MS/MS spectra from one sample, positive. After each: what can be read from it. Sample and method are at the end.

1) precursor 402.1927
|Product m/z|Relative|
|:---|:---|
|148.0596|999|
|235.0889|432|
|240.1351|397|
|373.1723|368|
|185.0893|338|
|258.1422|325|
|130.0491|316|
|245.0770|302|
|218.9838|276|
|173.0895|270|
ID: Small ions: 130.0491 C5H8NO3+. No confident formula. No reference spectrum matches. RT = 2.6 min

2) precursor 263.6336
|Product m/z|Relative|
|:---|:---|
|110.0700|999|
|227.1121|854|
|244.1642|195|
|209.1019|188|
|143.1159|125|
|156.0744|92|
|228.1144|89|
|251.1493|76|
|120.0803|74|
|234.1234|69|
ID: No confident formula. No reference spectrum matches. RT = 2.6 min

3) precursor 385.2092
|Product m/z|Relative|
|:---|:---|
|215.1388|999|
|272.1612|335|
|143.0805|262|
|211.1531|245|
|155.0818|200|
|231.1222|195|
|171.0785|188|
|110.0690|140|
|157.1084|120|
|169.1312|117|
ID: Tentative composition C17H29N4O6+. RT = 2.8 min

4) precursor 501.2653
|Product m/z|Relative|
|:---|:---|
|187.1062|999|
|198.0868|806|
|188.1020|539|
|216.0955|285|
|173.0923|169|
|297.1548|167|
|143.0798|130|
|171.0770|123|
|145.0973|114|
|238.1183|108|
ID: Tentative composition C21H37N6O8+. RT = 2.8 min

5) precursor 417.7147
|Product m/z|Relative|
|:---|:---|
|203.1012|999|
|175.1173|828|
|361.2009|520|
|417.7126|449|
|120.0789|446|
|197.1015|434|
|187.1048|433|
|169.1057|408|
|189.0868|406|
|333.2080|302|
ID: Small ions: 120.0789 C8H10N+. Often a marker: 120.0789 (phenylalanine immonium); isomers are possible. No confident formula. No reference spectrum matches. RT = 2.7 min

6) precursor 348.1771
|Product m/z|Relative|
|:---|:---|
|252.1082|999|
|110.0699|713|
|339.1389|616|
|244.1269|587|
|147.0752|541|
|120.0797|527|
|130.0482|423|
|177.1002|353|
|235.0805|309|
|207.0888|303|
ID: Small ions: 130.0482 C5H8NO3+, 120.0797 C8H10N+, 110.0699 C5H8N3+. Often a marker: 120.0797 (phenylalanine immonium), 110.0699 (histidine immonium); isomers are possible. No confident formula. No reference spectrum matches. RT = 2.8 min

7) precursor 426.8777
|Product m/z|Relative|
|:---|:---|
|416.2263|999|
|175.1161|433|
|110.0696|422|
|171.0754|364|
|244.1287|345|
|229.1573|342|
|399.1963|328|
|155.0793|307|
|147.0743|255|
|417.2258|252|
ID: Small ions: 147.0743 C5H11N2O3+, 110.0696 C5H8N3+. Often a marker: 110.0696 (histidine immonium); isomers are possible. No confident formula. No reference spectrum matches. RT = 2.7 min

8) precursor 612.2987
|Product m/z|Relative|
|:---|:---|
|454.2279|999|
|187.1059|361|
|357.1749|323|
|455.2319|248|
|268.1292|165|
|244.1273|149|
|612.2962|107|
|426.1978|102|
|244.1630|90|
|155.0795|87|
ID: Tentative composition C26H42N7O10+. RT = 2.7 min

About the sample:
Organism: Staphylococcus aureus
Instrument: maXis
Study design: Cutibacterium acnes and Staphylococcus aureus were grown alone and together in BHI liquid medium under anaerobic conditions for 3-5 days. Culture supernatants were extracted with XAD16 resin to compare the metabolites of monocultures and cocultures. Medium blanks, solvent blanks and a standard mix were also run.
Method: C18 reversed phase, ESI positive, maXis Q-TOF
Medium: BHI liquid medium
Material: culture supernatant XAD16 extract
Setting: anaerobic culture
Treatment: monoculture
Strain: JE2
Dataset: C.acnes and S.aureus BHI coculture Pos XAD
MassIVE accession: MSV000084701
